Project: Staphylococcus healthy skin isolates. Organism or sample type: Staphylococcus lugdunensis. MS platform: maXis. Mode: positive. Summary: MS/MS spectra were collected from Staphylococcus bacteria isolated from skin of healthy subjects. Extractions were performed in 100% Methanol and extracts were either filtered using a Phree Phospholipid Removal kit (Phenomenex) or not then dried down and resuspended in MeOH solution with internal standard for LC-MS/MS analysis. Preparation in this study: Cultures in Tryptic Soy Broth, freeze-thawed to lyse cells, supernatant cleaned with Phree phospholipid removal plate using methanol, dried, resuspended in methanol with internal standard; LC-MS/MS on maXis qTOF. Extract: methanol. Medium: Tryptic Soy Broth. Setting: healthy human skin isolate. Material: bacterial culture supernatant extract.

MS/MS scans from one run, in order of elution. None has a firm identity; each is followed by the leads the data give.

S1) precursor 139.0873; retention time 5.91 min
139.0862 100 precursor
122.0613 7 C7H8NO+
121.0744 19 C7H9N2+
109.0759 7 C6H9N2+
95.0634 8
92.9831 6
80.0506 3 C5H6N+
Tentative composition C7H11N2O+.

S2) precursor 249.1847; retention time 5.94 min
249.1846 100 precursor
245.1855 1
233.1627 1
205.0844 1
194.1181 1
193.1207 17 C12H17O2+
177.0923 1 C11H13O2+
137.0607 1
C16H25O2+; most likely C16H24O2 as [M+H]+. No structure assigned.
Possible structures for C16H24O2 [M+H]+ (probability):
  3',5'-Bis(tert-butyl)-4'-hydroxyacetophenone, CC(=O)c1cc(C(C)(C)C)c(O)c(C(C)(C)C)c1, p=0.32
  none of these, p=0.68

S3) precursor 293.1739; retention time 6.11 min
293.1767 54 precursor
277.1906 10
238.1259 10
238.1019 12
237.1110 100 C13H17O4+
234.1314 5
221.1187 18 C13H17O3+
219.0921 5
209.1112 10
204.1118 7
203.1021 15
201.0882 5
191.1023 5
181.1277 5
181.0504 19 C9H9O4+
172.1277 5
164.0452 5
163.0365 5
161.0962 6 C11H13O+
139.0404 5 C7H7O3+
127.0784 5
109.0228 7
Tentative composition C17H25O4+.

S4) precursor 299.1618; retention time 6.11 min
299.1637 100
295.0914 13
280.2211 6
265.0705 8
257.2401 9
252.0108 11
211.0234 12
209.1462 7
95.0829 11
Tentative composition C17H24NaO3+. Another ion of the same compound would help confirm this.

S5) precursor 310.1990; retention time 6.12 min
304.1172 15
294.1811 18
293.1731 100 C15H26NaO4+
253.0633 12
251.1222 11 C12H20NaO4+
237.1253 11
237.1013 10
219.0998 10
212.1037 12
211.1450 23
193.1007 10
147.0733 6
135.0834 14
93.0685 12
[M+Na]+ of C15H29NO4, probably Dioxamate, CCCCCCCCCC1(C)OCC(COC(N)=O)O1.
Possible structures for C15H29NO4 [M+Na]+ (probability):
  Dioxamate, CCCCCCCCCC1(C)OCC(COC(N)=O)O1, p=0.72
  none of these, p=0.28

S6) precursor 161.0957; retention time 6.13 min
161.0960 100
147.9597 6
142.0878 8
Tentative composition C11H13O+. A better scan would help confirm this.

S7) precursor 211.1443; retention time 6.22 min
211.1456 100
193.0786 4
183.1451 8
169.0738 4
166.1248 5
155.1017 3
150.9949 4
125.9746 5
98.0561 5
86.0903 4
Composition C11H19N2O2+; not identified further. A better scan would help confirm this.

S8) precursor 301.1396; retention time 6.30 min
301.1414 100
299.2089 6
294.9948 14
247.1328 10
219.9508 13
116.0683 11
Tentative composition C16H22NaO4+. A better scan would help confirm this.
